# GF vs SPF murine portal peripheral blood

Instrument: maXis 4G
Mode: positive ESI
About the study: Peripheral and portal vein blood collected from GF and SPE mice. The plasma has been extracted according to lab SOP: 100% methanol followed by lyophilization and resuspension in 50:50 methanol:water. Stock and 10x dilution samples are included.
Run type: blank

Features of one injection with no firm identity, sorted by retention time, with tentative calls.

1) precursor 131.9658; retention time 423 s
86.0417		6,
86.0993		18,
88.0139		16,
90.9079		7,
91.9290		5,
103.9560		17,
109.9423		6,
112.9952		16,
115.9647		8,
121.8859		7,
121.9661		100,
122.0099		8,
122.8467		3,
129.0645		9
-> Likely inorganic or metal-containing ion. Confidence 0.80.

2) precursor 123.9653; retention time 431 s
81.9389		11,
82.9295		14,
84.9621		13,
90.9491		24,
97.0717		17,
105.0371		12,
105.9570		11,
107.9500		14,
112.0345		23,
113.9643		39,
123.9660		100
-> Likely inorganic or metal-containing ion. Confidence 0.65.

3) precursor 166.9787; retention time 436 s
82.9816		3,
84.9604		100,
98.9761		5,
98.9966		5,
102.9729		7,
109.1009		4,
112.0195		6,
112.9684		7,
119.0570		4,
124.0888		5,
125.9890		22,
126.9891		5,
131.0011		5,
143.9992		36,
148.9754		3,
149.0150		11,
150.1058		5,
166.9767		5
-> Reads as iron adduct ion (FeC6H7O2+). Confidence 0.90.

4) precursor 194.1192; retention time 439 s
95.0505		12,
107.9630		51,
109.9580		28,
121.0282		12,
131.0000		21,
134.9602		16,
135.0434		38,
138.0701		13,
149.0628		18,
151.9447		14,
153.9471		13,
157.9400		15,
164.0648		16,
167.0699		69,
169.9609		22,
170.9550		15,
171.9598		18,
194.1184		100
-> Mass differences fit C2H7N to 149.0628.

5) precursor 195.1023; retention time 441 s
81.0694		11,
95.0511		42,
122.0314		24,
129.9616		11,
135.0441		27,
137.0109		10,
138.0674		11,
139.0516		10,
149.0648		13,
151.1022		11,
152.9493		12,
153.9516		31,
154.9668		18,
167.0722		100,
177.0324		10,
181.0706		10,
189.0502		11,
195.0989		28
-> Likely formula C11H14O3 ([M+H]+, ion C11H15O3+).

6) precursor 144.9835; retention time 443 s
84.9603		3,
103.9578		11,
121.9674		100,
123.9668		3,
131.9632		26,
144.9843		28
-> Best ion formula, uncertain: C5H2N2NaS+. This spectrum alone may not be enough to confirm it. Much of the strong signal is not assigned to this ion.

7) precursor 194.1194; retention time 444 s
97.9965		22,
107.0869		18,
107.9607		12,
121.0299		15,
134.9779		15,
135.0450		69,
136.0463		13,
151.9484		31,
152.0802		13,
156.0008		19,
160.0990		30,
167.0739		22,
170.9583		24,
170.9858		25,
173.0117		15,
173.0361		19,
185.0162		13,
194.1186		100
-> No annotation.

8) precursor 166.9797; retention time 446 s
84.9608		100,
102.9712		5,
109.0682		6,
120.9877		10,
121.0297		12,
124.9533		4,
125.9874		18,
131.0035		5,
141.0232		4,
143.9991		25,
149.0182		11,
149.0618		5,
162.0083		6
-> Likely inorganic or metal-containing ion. Confidence 0.80.

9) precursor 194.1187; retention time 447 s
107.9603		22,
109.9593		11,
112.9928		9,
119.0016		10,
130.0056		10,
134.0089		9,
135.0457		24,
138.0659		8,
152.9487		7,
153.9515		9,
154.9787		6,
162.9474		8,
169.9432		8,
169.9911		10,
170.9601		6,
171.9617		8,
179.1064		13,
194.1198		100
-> Best ion formula, uncertain: C11H16NO2+. This scan alone may not settle the call.

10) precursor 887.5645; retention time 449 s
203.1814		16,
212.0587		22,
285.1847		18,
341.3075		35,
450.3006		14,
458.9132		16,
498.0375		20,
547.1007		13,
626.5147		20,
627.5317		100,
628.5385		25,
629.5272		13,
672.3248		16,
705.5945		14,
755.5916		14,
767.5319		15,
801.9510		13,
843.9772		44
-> Likely the lipid PI 38:4 (C47H83O13P, [M+H]+).

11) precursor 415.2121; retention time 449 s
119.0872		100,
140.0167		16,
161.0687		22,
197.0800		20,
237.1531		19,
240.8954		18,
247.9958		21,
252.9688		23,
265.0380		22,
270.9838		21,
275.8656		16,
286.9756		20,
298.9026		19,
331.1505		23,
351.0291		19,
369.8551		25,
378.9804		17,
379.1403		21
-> Best ion formula, uncertain: C24H31O6+. Much of the strong signal is not assigned to this ion.

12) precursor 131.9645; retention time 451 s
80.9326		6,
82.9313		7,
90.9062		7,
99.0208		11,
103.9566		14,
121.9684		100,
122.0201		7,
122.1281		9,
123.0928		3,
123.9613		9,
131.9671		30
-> Likely inorganic or metal-containing ion. This scan alone may not settle the call. Confidence 0.75.

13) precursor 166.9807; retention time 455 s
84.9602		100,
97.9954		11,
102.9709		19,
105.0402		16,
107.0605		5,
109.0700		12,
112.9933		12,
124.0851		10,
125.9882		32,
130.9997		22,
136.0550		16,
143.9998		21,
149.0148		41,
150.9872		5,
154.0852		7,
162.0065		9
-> Reads as iron adduct ion (FeC6H7O2+). Confidence 0.90.

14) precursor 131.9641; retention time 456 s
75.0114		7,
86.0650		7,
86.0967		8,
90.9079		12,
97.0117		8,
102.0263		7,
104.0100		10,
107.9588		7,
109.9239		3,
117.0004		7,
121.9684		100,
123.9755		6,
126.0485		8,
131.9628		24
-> Likely inorganic or metal-containing ion. This scan alone may not settle the call. Confidence 0.65.

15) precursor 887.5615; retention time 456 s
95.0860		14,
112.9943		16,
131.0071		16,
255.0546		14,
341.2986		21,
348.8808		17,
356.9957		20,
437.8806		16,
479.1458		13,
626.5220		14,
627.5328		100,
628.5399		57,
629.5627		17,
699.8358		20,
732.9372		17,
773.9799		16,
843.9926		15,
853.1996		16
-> Best ion formula, uncertain: C47H84O13P+. This scan alone may not settle the call.

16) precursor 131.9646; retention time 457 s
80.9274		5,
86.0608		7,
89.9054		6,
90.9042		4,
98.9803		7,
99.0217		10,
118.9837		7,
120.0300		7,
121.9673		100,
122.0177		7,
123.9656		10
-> Likely inorganic or metal-containing ion. This scan alone may not settle the call. Confidence 0.76.

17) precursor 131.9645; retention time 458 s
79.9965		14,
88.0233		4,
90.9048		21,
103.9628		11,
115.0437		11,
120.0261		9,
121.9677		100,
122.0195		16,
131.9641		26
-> Likely inorganic or metal-containing ion. This scan alone may not settle the call. Confidence 0.57.

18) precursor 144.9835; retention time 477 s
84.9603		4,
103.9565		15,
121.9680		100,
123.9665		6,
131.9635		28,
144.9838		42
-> Best ion formula, uncertain: C5H2N2NaS+. This spectrum alone may not be enough to confirm it. Much of the strong signal is not assigned to this ion.

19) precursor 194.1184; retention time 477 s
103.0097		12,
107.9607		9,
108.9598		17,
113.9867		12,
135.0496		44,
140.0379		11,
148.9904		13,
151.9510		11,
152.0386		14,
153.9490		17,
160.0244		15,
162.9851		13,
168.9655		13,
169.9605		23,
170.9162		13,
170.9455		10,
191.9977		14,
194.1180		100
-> Best ion formula, uncertain: C11H16NO2+. This scan alone may not settle the call. Much of the strong signal is not assigned to this ion.

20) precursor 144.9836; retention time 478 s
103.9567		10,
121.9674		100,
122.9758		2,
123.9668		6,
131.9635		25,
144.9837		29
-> Best ion formula, uncertain: C5H2N2NaS+. This spectrum alone may not be enough to confirm it. Much of the strong signal is not assigned to this ion.

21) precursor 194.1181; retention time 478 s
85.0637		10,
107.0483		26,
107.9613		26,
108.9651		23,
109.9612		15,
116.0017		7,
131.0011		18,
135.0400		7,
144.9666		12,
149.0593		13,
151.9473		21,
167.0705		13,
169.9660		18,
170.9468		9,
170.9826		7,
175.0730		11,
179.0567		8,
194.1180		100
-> Best ion formula, uncertain: C11H16NO2+. This scan alone may not settle the call. Much of the strong signal is not assigned to this ion.

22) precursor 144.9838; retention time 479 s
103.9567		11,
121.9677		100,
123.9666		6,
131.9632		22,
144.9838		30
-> Best ion formula, uncertain: C5H2N2NaS+. This spectrum alone may not be enough to confirm it. Much of the strong signal is not assigned to this ion.

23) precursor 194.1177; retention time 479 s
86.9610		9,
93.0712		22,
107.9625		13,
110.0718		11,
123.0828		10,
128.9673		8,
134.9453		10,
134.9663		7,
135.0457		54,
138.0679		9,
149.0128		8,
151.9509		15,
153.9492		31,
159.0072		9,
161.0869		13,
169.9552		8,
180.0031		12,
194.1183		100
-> Best ion formula, uncertain: C11H16NO2+.

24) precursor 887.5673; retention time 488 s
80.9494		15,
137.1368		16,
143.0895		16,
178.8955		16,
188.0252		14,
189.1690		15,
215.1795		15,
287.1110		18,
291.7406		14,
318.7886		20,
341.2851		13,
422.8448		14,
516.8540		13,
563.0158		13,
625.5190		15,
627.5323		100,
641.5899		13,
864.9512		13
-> A weak lead: PI 38:4, C47H83O13P, [M+H]+. Much of the strong signal is not assigned to this ion.

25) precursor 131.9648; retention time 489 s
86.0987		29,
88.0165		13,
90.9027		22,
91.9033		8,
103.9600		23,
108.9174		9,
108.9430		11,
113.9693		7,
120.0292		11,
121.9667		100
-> Likely inorganic or metal-containing ion. Confidence 0.80.
